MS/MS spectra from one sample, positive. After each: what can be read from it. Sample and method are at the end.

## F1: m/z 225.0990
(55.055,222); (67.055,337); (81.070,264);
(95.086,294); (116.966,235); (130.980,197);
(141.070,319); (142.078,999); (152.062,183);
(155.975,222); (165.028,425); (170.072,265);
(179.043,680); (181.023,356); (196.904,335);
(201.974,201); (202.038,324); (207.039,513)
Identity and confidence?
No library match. Formula: undetermined. Small ions: 95.086 C7H11+, 81.070 C6H9+, 67.055 C5H7+, 55.055 C4H7+. It comes off at 0.9 min.

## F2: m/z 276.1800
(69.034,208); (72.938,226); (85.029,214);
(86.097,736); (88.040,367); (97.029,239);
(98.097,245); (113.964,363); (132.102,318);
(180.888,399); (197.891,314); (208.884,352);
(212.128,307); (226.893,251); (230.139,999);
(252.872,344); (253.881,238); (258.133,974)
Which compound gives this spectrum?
Likely inorganic or metal-containing ion. This scan alone may not settle the call. Confidence 0.78. It comes off at 0.9 min.

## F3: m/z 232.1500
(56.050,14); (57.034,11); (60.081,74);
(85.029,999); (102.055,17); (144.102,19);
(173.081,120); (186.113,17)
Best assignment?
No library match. Formula: undetermined. Small ions: 60.081 C3H10N+. It comes off at 0.9 min.

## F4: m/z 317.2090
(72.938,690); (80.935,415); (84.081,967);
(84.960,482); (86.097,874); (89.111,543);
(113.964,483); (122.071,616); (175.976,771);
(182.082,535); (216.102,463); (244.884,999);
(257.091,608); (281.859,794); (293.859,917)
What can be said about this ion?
Ion formula probably C15H29N2O5+. This scan alone may not settle the call. It comes off at 0.9 min.

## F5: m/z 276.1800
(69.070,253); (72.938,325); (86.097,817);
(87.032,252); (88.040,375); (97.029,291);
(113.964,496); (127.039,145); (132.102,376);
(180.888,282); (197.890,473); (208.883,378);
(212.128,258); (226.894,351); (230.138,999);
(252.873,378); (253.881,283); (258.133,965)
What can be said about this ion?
Likely inorganic or metal-containing ion. This scan alone may not settle the call. Confidence 0.78. It comes off at 1.0 min.

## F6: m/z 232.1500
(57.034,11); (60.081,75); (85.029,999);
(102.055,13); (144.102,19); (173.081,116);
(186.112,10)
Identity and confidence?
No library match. Formula: undetermined. Small ions: 60.081 C3H10N+. It comes off at 0.9 min.

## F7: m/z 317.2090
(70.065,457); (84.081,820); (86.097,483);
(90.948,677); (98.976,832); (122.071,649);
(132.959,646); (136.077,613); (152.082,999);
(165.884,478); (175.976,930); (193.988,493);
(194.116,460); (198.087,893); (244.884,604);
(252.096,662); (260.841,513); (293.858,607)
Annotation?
Ion formula probably C15H29N2O5+. This scan alone may not settle the call. It comes off at 0.9 min.

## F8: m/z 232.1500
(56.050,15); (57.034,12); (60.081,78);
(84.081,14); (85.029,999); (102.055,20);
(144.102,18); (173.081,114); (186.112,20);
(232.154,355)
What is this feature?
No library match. Formula: undetermined. Small ions: 60.081 C3H10N+. It comes off at 0.9 min.

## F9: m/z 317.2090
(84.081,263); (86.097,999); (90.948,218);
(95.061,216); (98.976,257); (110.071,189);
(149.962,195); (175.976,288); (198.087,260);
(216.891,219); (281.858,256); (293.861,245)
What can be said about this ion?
Ion formula probably C15H29N2O5+. This scan alone may not settle the call. It comes off at 0.9 min.

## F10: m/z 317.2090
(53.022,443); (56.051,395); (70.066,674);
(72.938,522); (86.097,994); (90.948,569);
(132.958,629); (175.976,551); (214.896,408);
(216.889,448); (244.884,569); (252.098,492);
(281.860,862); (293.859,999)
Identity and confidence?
Ion formula probably C15H29N2O5+. This scan alone may not settle the call. It comes off at 1.0 min.

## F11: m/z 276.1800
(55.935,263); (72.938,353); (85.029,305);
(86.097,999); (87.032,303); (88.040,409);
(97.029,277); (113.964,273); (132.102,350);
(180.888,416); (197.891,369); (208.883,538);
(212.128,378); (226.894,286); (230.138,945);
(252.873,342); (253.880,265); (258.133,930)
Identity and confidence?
Likely inorganic or metal-containing ion. This scan alone may not settle the call. Confidence 0.78. It comes off at 1.0 min.

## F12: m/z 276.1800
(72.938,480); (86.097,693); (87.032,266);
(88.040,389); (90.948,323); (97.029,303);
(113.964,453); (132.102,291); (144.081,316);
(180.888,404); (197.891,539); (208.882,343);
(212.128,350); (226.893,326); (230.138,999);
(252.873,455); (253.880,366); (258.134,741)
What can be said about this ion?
Likely inorganic or metal-containing ion. This scan alone may not settle the call. Confidence 0.78. It comes off at 1.0 min.

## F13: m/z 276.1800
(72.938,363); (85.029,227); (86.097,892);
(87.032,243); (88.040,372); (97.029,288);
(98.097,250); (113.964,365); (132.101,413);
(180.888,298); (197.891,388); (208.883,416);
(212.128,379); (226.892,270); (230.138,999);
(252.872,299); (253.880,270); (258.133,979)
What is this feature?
Likely inorganic or metal-containing ion. This scan alone may not settle the call. Confidence 0.78. It comes off at 0.9 min.

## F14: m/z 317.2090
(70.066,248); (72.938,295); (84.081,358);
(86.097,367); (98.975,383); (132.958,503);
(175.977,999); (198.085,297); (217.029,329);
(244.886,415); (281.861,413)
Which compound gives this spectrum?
Ion formula probably C15H29N2O5+. This scan alone may not settle the call. It comes off at 1.0 min.

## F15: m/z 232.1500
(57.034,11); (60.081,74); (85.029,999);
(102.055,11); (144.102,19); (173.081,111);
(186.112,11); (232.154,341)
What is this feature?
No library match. Formula: undetermined. Small ions: 60.081 C3H10N+. It comes off at 0.9 min.

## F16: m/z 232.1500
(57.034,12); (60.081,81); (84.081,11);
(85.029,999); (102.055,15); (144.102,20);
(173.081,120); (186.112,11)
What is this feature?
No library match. Formula: undetermined. Small ions: 60.081 C3H10N+. It comes off at 1.0 min.

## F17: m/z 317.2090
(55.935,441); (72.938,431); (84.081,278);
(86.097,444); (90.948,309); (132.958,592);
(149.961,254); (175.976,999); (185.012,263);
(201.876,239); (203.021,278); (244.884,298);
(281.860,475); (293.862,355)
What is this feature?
Ion formula probably C15H29N2O5+. This scan alone may not settle the call. It comes off at 1.0 min.

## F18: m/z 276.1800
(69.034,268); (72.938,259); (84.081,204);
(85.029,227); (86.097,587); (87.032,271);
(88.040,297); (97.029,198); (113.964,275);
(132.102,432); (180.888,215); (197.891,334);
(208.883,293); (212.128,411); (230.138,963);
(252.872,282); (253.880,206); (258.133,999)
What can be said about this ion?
Likely inorganic or metal-containing ion. This scan alone may not settle the call. Confidence 0.78. It comes off at 0.9 min.

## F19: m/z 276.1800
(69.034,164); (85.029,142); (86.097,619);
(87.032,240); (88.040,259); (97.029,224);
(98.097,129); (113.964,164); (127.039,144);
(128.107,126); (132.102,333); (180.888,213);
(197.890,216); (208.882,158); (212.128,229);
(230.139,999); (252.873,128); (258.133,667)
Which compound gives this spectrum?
Likely inorganic or metal-containing ion. This scan alone may not settle the call. Confidence 0.78. It comes off at 0.9 min.

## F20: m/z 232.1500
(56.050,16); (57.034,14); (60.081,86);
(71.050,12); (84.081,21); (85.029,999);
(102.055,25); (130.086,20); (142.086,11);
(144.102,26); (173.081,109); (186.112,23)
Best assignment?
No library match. Formula: undetermined. Small ions: 60.081 C3H10N+. It comes off at 1.0 min.

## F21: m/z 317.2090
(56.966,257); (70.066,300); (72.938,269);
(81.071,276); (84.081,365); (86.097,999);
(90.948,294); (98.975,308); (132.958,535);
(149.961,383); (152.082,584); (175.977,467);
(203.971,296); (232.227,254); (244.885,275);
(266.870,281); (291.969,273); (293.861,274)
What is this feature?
Ion formula probably C15H29N2O5+. This scan alone may not settle the call. It comes off at 0.9 min.

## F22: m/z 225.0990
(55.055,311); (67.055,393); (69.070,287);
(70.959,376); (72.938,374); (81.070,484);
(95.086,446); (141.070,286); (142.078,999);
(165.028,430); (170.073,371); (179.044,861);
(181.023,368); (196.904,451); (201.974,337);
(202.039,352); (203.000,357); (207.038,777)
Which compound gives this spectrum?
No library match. Formula: undetermined. Small ions: 95.086 C7H11+, 81.070 C6H9+, 69.070 C5H9+, 67.055 C5H7+, 55.055 C4H7+. It comes off at 1.0 min.

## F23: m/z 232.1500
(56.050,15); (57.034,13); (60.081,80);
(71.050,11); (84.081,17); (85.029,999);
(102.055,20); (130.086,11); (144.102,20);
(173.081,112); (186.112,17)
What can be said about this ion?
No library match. Formula: undetermined. Small ions: 60.081 C3H10N+. It comes off at 1.0 min.

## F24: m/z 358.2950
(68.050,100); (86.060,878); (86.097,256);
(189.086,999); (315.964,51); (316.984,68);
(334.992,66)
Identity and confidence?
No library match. Formula: undetermined. Small ions: 86.097 C5H12N+, 86.060 C4H8NO+, 68.050 C4H6N+. Possible markers: 86.097 (leucine or isoleucine immonium). It comes off at 0.9 min.

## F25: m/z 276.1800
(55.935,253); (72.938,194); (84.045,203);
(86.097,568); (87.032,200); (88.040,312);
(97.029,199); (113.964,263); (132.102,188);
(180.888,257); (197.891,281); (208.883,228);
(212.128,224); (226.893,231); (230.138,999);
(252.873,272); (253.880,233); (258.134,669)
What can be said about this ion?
Likely inorganic or metal-containing ion. This scan alone may not settle the call. Confidence 0.78. It comes off at 0.9 min.

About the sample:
Organism: Papio
Mass spectrometer: Q Exactive
Preparation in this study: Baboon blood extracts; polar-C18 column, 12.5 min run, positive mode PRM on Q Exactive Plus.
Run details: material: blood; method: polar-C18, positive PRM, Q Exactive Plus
Title: Massive UTEP BB Pos PRM 04192019
MassIVE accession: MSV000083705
